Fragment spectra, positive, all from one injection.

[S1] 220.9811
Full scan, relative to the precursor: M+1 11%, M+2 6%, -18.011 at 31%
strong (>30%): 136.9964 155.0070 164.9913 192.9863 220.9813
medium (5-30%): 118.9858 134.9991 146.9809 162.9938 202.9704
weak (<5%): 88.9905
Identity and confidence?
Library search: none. No confident formula. Precursor loses H2O to 202.9704, CO to 192.9863. tR 1.2 min. CE 60.

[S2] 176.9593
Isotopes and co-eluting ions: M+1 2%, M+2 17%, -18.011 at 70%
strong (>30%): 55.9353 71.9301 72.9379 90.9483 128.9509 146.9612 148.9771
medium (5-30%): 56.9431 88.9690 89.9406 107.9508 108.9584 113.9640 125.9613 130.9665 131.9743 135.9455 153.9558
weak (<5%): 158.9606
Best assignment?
Reads as inorganic or metal-containing ion. tR 1.1 min. CE 60.

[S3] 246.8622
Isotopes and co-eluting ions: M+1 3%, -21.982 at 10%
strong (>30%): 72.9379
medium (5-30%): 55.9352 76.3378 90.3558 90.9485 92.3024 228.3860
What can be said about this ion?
Reads as inorganic or metal-containing ion. tR 1.1 min. CE 60.

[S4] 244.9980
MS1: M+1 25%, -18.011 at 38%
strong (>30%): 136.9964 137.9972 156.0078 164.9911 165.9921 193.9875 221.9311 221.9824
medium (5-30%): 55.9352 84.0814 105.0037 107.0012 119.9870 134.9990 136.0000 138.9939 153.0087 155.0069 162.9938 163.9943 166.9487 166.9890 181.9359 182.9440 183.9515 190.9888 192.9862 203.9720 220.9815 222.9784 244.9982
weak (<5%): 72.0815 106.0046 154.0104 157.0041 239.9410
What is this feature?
Reads as inorganic or metal-containing ion. A better scan would help confirm this. tR 1.2 min. CE 60.

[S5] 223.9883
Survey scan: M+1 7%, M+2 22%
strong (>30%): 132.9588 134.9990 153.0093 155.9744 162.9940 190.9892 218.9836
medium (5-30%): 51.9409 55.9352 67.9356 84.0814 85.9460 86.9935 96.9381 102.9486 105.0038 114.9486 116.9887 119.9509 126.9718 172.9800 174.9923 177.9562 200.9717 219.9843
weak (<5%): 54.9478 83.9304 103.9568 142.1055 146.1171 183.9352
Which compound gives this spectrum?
Reads as inorganic or metal-containing ion. A better scan would help confirm this. tR 1.1 min. CE 60.

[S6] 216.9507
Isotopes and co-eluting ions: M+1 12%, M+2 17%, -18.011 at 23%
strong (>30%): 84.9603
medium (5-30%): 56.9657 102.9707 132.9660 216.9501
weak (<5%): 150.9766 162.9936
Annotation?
Reads as inorganic or metal-containing ion. tR 1.2 min. CE 60.

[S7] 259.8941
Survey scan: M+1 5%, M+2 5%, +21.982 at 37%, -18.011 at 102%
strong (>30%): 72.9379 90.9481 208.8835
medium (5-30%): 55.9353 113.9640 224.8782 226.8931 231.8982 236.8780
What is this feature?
Reads as inorganic or metal-containing ion. tR 1.1 min. CE 60.

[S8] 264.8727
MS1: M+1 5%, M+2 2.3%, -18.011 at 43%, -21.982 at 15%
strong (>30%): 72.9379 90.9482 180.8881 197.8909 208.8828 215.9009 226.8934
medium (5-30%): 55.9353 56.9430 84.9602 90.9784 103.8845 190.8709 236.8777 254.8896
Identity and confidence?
Reads as inorganic or metal-containing ion. tR 1.1 min. CE 60.

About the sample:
Organism or sample type: Rattus norvegicus
Mass spectrometer: Thermo Q Exactive Orbitrap
Sample metadata: dose: 100 mg/kg body weight; time: 2 weeks; material: feces; health: CCl4-induced liver fibrosis; chromatography: Reversed phase; ACQUITY UPLC HSS T3 (100 x 2.1mm, 1.8um); treatment: 40% CCl4 + corn oil(Two times each week)
Study: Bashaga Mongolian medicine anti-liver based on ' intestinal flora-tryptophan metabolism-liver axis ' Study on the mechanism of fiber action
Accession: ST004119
